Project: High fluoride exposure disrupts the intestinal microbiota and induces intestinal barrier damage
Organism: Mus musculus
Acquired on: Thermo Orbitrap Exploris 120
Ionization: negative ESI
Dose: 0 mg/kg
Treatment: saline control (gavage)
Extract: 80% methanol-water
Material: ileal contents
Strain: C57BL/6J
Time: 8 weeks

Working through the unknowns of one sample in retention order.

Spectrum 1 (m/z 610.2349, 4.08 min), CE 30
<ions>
<p productMz="96.9600" RelativeIntensity="4" annotation="HO4S-"/>
<p productMz="512.2675" RelativeIntensity="100" annotation="C26H42NO7S- (H2O4S lost)"/>
<p productMz="513.2706" RelativeIntensity="6"/>
</ions>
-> Tentative composition C26H44NO11S2-.

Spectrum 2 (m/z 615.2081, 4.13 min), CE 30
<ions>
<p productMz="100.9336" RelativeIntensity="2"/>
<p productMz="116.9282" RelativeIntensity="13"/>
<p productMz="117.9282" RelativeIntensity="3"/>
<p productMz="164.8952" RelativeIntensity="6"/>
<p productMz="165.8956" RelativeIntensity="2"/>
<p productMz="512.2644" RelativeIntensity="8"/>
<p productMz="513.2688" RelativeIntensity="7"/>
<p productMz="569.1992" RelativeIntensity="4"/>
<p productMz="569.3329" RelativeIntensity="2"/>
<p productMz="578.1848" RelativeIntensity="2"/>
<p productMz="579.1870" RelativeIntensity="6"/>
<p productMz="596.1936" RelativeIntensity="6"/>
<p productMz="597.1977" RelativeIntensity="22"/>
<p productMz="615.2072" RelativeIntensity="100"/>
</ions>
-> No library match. Formula: undetermined. Losses from the precursor: H2O to 597.1977, 2 H2O to 579.1870.

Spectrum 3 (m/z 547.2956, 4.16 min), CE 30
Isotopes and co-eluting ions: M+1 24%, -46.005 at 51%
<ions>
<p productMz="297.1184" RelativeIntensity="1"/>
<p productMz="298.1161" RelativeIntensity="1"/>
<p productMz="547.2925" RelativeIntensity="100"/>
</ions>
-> Tentative composition C27H49O7P2-. This scan alone may not settle the call.

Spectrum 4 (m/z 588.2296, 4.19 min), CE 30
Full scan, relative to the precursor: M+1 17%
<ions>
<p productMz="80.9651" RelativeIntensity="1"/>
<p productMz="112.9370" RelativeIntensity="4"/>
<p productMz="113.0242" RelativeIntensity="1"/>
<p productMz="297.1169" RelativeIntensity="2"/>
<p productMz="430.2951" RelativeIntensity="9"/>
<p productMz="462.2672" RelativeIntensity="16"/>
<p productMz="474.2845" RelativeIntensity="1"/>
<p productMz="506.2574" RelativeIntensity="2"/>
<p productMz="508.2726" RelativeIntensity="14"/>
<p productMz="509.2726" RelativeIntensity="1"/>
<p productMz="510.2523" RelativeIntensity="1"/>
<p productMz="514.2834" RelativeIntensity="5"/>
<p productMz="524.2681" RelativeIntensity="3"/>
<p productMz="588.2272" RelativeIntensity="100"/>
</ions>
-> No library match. Formula: undetermined. Losses from the precursor: SO3 to 508.2726.

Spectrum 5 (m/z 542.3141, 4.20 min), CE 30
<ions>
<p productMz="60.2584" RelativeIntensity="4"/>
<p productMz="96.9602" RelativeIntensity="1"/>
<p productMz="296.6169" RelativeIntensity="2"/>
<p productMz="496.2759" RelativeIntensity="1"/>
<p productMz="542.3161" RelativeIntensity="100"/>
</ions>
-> The ion is C28H48NO7S-. This scan alone may not settle the call.

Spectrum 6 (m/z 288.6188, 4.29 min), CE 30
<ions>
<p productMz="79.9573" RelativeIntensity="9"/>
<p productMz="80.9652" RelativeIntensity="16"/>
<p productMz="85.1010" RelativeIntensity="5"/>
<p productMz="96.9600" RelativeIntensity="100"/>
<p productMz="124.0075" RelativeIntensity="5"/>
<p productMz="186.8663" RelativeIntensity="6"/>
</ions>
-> Reads as inorganic or metal-containing ion.

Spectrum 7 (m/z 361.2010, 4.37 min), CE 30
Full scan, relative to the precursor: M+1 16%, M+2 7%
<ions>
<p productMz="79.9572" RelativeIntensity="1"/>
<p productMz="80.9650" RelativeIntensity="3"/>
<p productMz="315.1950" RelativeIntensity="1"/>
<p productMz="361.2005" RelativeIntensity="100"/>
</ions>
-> Tentative composition C21H29O5-.

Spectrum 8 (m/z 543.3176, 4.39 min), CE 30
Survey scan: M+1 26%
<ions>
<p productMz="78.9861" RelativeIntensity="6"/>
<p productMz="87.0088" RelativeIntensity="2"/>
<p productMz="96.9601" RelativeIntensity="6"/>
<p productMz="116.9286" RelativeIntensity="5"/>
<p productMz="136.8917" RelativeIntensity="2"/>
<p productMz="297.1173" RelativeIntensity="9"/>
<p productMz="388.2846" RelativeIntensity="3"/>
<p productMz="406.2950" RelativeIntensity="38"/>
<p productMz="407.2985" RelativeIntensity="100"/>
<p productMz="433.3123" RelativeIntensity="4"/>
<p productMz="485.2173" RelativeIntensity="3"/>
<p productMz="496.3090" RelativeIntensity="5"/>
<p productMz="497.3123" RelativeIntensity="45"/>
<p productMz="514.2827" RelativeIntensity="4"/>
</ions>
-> The ion is C28H48NO7S-. Class: Steroids and steroid derivatives. The selected precursor is its M+1 isotope peak.

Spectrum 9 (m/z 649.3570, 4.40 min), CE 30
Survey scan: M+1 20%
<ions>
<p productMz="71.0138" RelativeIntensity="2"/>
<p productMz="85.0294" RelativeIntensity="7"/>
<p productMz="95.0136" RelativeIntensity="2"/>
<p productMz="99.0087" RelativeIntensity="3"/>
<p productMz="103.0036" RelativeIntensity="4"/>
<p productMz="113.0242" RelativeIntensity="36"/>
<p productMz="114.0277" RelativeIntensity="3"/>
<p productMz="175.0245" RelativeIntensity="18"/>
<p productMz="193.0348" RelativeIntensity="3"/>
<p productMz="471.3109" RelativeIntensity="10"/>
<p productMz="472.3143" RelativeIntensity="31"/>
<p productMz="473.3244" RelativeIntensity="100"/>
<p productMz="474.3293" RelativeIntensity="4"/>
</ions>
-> Likely formula C35H54O11 ([M-H]-, ion C35H53O11-).

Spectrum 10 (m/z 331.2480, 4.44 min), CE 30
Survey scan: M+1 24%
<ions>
<p productMz="203.1105" RelativeIntensity="1"/>
<p productMz="313.2369" RelativeIntensity="2" annotation="C18H33O4- (H2O lost)"/>
<p productMz="329.2327" RelativeIntensity="1"/>
<p productMz="331.2480" RelativeIntensity="100" annotation="C18H35O5- (precursor)"/>
</ions>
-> Likely formula C18H36O5 ([M-H]-, ion C18H35O5-). Class: Fatty Acyls.
Structure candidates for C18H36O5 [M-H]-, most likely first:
0.30 Isophloionolic acid, O=C(O)CCCCCCCC(O)C(O)CCCCCCCCO
0.04 9,10,15-trihydroxyoctadecanoic acid, CCCC(O)CCCCC(O)C(O)CCCCCCCC(=O)O
0.04 10,10,13-trihydroxyoctadecanoic acid, CCCCCC(O)CCC(O)(O)CCCCCCCCC(=O)O
0.03 5,8,12-trihydroxyoctadecanoic acid, CCCCCCC(O)CCCC(O)CCC(O)CCCC(=O)O
0.59 not listed

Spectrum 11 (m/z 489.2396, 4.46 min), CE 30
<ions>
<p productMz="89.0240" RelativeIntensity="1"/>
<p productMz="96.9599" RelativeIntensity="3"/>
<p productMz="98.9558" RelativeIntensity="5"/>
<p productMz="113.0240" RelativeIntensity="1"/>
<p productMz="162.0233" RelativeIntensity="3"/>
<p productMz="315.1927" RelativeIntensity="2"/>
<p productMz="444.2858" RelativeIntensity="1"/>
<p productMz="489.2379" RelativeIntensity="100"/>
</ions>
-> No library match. Formula: undetermined.

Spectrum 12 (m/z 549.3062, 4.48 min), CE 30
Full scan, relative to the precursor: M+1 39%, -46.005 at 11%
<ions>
<p productMz="61.0288" RelativeIntensity="1" annotation="C2H5O2-"/>
<p productMz="61.0308" RelativeIntensity="1"/>
<p productMz="61.0352" RelativeIntensity="4"/>
<p productMz="80.9652" RelativeIntensity="2"/>
<p productMz="297.1187" RelativeIntensity="2" annotation="C11H21O9-"/>
<p productMz="487.3036" RelativeIntensity="1"/>
<p productMz="503.2990" RelativeIntensity="2" annotation="C29H43O7- (CH2O2 lost)"/>
<p productMz="512.2704" RelativeIntensity="1"/>
<p productMz="513.2719" RelativeIntensity="1"/>
<p productMz="531.2950" RelativeIntensity="7" annotation="C30H43O8- (H2O lost)"/>
<p productMz="549.3091" RelativeIntensity="100" annotation="C30H45O9- (precursor)"/>
</ions>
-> Tentative composition C30H45O9-.

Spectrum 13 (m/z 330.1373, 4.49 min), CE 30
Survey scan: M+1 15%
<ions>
<p productMz="84.0454" RelativeIntensity="19" annotation="C4H6NO-"/>
<p productMz="99.0815" RelativeIntensity="3"/>
<p productMz="127.1131" RelativeIntensity="3"/>
<p productMz="139.1127" RelativeIntensity="8" annotation="C9H15O-"/>
<p productMz="157.1054" RelativeIntensity="6" annotation="C9H17S-"/>
<p productMz="157.1234" RelativeIntensity="4"/>
<p productMz="162.0227" RelativeIntensity="100" annotation="C5H8NO3S-"/>
<p productMz="171.1022" RelativeIntensity="30" annotation="C9H15O3-"/>
<p productMz="172.1059" RelativeIntensity="7"/>
<p productMz="211.1338" RelativeIntensity="30" annotation="C12H19O3-"/>
<p productMz="212.1366" RelativeIntensity="9"/>
<p productMz="229.1441" RelativeIntensity="26" annotation="C12H21O4-"/>
<p productMz="230.1472" RelativeIntensity="10"/>
<p productMz="311.2205" RelativeIntensity="3"/>
</ions>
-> Tentative composition C15H24NO5S-.

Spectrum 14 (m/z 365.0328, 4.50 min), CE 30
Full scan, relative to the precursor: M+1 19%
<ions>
<p productMz="165.0190" RelativeIntensity="5" annotation="C8H5O4-"/>
<p productMz="285.0760" RelativeIntensity="100" annotation="C16H13O5- (SO3 lost)"/>
<p productMz="365.0330" RelativeIntensity="11" annotation="C16H13O8S- (precursor)"/>
</ions>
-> Likely formula C16H14O8S ([M-H]-, ion C16H13O8S-).

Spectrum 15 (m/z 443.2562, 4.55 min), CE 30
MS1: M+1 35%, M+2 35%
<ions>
<p productMz="59.0138" RelativeIntensity="18" annotation="C2H3O2-"/>
<p productMz="75.0088" RelativeIntensity="27" annotation="C2H3O3-"/>
<p productMz="80.9650" RelativeIntensity="12"/>
<p productMz="85.0294" RelativeIntensity="36" annotation="C4H5O2-"/>
<p productMz="103.0044" RelativeIntensity="9" annotation="C3H3O4-"/>
<p productMz="113.0244" RelativeIntensity="95" annotation="C5H5O3-"/>
<p productMz="124.0075" RelativeIntensity="11" annotation="C7H5Cl-•"/>
<p productMz="157.0144" RelativeIntensity="16" annotation="C6H5O5-"/>
<p productMz="175.0242" RelativeIntensity="21"/>
<p productMz="267.1602" RelativeIntensity="19" annotation="C15H23O4-"/>
<p productMz="267.1964" RelativeIntensity="56" annotation="C16H27O3-"/>
<p productMz="363.2202" RelativeIntensity="100"/>
<p productMz="381.2259" RelativeIntensity="19"/>
<p productMz="407.2790" RelativeIntensity="34" annotation="C24H39O5- (HCl lost)"/>
</ions>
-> The ion is C24H40ClO5-.

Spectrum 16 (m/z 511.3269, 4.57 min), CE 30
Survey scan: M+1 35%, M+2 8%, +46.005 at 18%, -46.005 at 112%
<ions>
<p productMz="56.9197" RelativeIntensity="8"/>
<p productMz="73.0294" RelativeIntensity="2"/>
<p productMz="80.9650" RelativeIntensity="7"/>
<p productMz="113.0246" RelativeIntensity="3"/>
<p productMz="152.9958" RelativeIntensity="3"/>
<p productMz="283.2635" RelativeIntensity="13" annotation="C18H35O2-"/>
<p productMz="465.3210" RelativeIntensity="100" annotation="C27H45O6- (CH2O2 lost)"/>
<p productMz="466.3244" RelativeIntensity="6"/>
</ions>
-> Tentative composition C28H47O8-.

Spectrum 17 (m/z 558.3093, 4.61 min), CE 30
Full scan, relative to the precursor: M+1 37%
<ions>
<p productMz="406.2950" RelativeIntensity="100" annotation="C24H40NO4-"/>
<p productMz="407.2983" RelativeIntensity="4"/>
<p productMz="498.2884" RelativeIntensity="3"/>
<p productMz="512.3018" RelativeIntensity="9"/>
</ions>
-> Tentative composition C28H48NO8S-. Class: Steroids and steroid derivatives.

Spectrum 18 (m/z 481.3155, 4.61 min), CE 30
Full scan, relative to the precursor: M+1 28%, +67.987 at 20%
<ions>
<p productMz="59.0137" RelativeIntensity="1" annotation="C2H3O2-"/>
<p productMz="89.0242" RelativeIntensity="7" annotation="C3H5O3-"/>
<p productMz="96.9601" RelativeIntensity="1"/>
<p productMz="113.0242" RelativeIntensity="3" annotation="C5H5O3-"/>
<p productMz="152.9959" RelativeIntensity="1"/>
<p productMz="175.0253" RelativeIntensity="1" annotation="C6H7O6-"/>
<p productMz="276.1414" RelativeIntensity="1"/>
<p productMz="305.1752" RelativeIntensity="1" annotation="C18H25O4-"/>
<p productMz="394.1182" RelativeIntensity="1"/>
<p productMz="481.3164" RelativeIntensity="100" annotation="C27H45O7- (precursor)"/>
</ions>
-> Tentative composition C27H45O7-.

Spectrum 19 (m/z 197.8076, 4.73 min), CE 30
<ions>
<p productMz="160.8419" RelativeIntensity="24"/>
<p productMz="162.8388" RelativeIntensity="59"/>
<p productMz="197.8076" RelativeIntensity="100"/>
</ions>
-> Reads as inorganic or metal-containing ion.

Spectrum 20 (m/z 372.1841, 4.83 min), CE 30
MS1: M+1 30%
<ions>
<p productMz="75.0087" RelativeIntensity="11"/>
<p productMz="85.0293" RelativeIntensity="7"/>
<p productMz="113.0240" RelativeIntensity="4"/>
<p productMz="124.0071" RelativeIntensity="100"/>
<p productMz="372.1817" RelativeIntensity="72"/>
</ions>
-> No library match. Tentative formulas, best first: C18H30NO5S- 0.84. If right, neutral C18H31NO5S, [M-H]-. If C18H30NO5S-: peaks explained: 124.0071 C2H6NO3S-, 113.0240 C5H5O3-, 85.0293 C4H5O2-, 75.0087 C2H3O3-.

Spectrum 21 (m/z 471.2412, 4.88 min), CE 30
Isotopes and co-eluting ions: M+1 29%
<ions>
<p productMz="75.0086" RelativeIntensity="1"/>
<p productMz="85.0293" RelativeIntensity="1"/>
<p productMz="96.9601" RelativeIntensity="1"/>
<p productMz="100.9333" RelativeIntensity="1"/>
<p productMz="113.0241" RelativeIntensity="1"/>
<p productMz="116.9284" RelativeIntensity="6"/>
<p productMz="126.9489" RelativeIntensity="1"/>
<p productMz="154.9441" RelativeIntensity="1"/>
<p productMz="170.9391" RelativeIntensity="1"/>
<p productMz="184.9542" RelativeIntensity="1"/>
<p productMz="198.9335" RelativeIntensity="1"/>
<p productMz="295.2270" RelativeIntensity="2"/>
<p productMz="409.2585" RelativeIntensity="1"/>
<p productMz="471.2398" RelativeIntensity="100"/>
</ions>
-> The ion is C24H39O7S-. This scan alone may not settle the call.

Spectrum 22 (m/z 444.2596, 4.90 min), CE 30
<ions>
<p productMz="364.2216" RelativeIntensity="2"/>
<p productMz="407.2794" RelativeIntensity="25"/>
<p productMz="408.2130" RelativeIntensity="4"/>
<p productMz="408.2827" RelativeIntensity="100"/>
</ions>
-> The ion is C24H40ClO5-. The selected precursor is its M+1 isotope peak.

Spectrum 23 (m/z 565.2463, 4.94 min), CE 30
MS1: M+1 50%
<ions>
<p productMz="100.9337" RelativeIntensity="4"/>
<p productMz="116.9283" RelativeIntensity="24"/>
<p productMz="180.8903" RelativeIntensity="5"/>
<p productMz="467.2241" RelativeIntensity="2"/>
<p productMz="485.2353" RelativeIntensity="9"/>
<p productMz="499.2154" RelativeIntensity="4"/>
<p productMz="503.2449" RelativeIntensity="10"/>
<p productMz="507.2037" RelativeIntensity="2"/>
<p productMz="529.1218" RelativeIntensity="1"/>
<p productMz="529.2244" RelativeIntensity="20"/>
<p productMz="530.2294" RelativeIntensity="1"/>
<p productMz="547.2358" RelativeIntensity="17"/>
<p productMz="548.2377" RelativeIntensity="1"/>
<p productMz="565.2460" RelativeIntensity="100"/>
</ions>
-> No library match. Formula: undetermined. Losses from the precursor: H2O to 547.2358, 2 H2O to 529.2244.

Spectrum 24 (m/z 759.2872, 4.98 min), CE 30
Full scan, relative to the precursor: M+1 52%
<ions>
<p productMz="85.0292" RelativeIntensity="2"/>
<p productMz="113.0241" RelativeIntensity="11" annotation="C5H5O3-"/>
<p productMz="175.0244" RelativeIntensity="2"/>
<p productMz="241.1346" RelativeIntensity="2"/>
<p productMz="253.1342" RelativeIntensity="9" annotation="C16H17N2O-"/>
<p productMz="285.1237" RelativeIntensity="100" annotation="C16H17N2O3-"/>
<p productMz="286.1269" RelativeIntensity="4"/>
<p productMz="583.2553" RelativeIntensity="5" annotation="C33H35N4O6-"/>
</ions>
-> Likely formula C39H44N4O12 ([M-H]-, ion C39H43N4O12-). Class: Tetrapyrroles and derivatives.
Structure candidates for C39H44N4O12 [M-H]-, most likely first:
0.22 mono(glucosyluronic acid)bilirubin, C=CC1=C(C)C(=Cc2[nH]c(Cc3[nH]c(C=C4NC(=O)C(C)=C4C=C)c(C)c3CCC(=O)OC3OC(C(=O)O)C(O)C(O)C3O)c(CCC(=O)O)c2C)NC1=O
0.19 Bilirubin glucuronide, C=CC1=C(C)C(=Cc2[nH]c(Cc3[nH]c(C=C4NC(=O)C(C)=C4C=C)c(C)c3CCC(=O)O)c(CCC(=O)OC3OC(C(=O)O)C(O)C(O)C3O)c2C)NC1=O
0.59 not listed

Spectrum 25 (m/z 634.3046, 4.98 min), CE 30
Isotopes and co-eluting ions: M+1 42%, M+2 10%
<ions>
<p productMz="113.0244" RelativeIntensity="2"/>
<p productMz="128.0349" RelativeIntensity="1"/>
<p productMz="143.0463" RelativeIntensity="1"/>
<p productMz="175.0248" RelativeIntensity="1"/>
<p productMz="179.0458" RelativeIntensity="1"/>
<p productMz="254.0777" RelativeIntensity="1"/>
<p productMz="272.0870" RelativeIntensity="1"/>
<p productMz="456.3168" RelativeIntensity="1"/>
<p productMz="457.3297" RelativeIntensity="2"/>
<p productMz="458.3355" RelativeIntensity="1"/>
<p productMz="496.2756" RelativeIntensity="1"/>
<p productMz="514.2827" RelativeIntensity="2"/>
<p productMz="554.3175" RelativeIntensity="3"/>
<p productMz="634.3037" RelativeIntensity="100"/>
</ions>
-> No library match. Formula: undetermined.

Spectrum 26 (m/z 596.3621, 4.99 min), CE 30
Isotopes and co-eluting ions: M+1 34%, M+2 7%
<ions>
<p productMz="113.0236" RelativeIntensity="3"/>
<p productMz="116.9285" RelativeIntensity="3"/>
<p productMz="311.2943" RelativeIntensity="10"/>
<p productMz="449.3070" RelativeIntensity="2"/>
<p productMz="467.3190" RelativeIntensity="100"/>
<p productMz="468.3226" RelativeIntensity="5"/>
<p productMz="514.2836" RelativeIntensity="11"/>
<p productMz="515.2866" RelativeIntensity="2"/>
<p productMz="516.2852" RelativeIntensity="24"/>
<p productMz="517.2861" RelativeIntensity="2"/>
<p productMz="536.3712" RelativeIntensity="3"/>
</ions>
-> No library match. Tentative formulas, best first: C32H54NO7S- 0.09. Losses from the precursor: C5H7NO3 to 467.3190.

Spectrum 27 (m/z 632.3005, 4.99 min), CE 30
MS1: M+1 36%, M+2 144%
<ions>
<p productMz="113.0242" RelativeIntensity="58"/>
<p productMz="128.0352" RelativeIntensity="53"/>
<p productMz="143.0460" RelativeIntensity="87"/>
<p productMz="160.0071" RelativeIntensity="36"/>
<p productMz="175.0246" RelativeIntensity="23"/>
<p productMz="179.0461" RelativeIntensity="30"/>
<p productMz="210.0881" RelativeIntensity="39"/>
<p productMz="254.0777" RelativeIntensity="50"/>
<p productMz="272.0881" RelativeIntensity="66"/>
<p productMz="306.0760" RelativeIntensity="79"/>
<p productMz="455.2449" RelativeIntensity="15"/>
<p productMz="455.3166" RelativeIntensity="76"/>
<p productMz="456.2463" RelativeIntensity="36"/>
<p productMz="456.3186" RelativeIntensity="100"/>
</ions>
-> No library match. Tentative formulas, best first: C32H46N3O8S- 0.08.

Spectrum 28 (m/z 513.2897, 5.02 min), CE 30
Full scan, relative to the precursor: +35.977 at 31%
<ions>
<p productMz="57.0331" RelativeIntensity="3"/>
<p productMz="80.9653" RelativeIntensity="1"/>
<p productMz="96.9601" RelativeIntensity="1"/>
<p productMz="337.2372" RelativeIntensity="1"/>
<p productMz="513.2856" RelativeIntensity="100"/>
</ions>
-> Tentative composition C27H45O7S-.

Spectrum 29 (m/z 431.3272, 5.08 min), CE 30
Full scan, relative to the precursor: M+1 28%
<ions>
<p productMz="104.9286" RelativeIntensity="2"/>
<p productMz="124.0077" RelativeIntensity="3"/>
<p productMz="143.1187" RelativeIntensity="3"/>
<p productMz="145.0980" RelativeIntensity="100" annotation="C6H13N2O2-"/>
<p productMz="302.1612" RelativeIntensity="11"/>
<p productMz="341.1790" RelativeIntensity="4"/>
<p productMz="396.1596" RelativeIntensity="4"/>
<p productMz="431.3273" RelativeIntensity="58" annotation="C26H43N2O3- (precursor)"/>
</ions>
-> A weak lead: FA 20:4 amide of lysine, C26H44N2O3, [M-H]-.
